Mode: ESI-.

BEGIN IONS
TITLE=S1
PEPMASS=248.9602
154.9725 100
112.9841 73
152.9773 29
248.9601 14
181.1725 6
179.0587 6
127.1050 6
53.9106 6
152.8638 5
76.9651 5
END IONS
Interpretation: Reads as inorganic or metal-containing ion. Eluted at 1144 s. Collision energy 21.5.

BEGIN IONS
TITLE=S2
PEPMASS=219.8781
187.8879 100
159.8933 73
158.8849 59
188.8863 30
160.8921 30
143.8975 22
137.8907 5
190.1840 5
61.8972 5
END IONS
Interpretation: Reads as inorganic or metal-containing ion. Eluted at 1148 s. Collision energy 21.5.

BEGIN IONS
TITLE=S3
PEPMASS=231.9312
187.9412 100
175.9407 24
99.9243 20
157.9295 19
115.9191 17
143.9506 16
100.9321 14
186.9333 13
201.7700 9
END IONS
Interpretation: Reads as inorganic or metal-containing ion. Eluted at 1148 s. Collision energy 21.5.

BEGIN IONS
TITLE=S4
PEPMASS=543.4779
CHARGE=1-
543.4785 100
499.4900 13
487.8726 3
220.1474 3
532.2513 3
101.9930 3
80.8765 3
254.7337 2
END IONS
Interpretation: Composition C36H63O3-; not identified further. A better scan would help confirm this. Eluted at 1147 s. Collision energy 21.5.

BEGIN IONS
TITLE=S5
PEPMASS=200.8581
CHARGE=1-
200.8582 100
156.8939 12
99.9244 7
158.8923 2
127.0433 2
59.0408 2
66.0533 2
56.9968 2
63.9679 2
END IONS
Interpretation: Reads as inorganic or metal-containing ion. Eluted at 1149 s. Collision energy 21.5.

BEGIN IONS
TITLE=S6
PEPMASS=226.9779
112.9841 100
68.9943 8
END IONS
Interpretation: Reads as inorganic or metal-containing ion. A better scan would help confirm this. Eluted at 1145 s. Collision energy 21.5.

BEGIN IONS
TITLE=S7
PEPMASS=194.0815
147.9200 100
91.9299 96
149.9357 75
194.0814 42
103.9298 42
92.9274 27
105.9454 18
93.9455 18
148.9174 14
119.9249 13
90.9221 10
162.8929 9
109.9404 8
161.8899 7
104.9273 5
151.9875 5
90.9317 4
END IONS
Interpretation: Reads as inorganic or metal-containing ion. The spectrum may be mixed. Eluted at 1145 s. Collision energy 21.5.

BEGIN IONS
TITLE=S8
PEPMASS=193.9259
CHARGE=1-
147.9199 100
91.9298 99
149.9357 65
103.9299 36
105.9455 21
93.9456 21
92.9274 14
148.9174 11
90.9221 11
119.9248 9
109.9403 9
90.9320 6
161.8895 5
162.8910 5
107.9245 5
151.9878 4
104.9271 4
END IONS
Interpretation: Reads as inorganic or metal-containing ion. Eluted at 1143 s. Collision energy 21.5.

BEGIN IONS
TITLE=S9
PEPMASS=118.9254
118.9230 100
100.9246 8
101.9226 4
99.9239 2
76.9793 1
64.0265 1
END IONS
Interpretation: Reads as inorganic or metal-containing ion. The spectrum may be mixed. Eluted at 1149 s. Collision energy 21.5.

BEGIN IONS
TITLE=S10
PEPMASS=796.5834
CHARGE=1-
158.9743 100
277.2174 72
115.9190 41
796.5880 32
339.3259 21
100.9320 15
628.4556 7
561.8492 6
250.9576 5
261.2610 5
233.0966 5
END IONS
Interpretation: Best ion formula, uncertain: C45H83NO8P-. A better scan would help confirm this. Eluted at 1146 s. Collision energy 21.5.

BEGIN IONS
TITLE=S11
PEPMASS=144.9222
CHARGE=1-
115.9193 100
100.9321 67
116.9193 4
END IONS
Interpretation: Reads as inorganic or metal-containing ion. Eluted at 1148 s. Collision energy 21.5.

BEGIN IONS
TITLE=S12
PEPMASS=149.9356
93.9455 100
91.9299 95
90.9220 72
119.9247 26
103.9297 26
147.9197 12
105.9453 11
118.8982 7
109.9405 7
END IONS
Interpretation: Reads as inorganic or metal-containing ion. Eluted at 1147 s. Collision energy 21.5.

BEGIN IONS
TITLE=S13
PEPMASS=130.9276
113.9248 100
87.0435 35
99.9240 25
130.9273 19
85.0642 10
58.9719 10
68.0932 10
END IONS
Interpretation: Reads as inorganic or metal-containing ion. The spectrum may be mixed. Eluted at 1146 s. Collision energy 21.5.

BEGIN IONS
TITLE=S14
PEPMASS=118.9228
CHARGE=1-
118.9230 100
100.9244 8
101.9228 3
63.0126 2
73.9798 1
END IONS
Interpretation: Reads as inorganic or metal-containing ion. The spectrum may be mixed. Eluted at 1150 s. Collision energy 21.5.

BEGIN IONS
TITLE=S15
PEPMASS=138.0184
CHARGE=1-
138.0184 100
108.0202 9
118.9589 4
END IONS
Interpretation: Reads as inorganic or metal-containing ion. A better scan would help confirm this. Eluted at 1149 s. Collision energy 21.5.

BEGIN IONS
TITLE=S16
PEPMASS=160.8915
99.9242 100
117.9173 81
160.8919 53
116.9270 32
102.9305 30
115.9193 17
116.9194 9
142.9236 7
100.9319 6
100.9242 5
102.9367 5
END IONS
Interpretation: Reads as inorganic or metal-containing ion. The spectrum may be mixed. Eluted at 1141 s. Collision energy 21.5.

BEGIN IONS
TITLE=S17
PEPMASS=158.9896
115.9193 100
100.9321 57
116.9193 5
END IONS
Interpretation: Reads as inorganic or metal-containing ion. The spectrum may be mixed. Eluted at 1138 s. Collision energy 21.5.

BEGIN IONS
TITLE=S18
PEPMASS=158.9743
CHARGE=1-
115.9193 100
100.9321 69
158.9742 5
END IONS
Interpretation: Reads as inorganic or metal-containing ion. Eluted at 1150 s. Collision energy 21.5.

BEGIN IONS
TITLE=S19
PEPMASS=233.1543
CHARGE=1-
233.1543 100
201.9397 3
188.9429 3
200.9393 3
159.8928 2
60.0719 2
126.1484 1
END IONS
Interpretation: Reads as inorganic or metal-containing ion. Eluted at 1148 s. Collision energy 21.5.

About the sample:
Source: Solanum lycopersicum
Instrument: Thermo Q Exactive Plus Orbitrap
Preparation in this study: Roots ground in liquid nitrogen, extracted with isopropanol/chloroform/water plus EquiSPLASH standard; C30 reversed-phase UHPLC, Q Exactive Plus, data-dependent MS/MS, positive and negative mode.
Treatment: hypoxia (48 h waterlogging)
Extract: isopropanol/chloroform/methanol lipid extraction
Material: roots
Strain: Moneymaker
Method: C30 reversed phase, negative mode
Project: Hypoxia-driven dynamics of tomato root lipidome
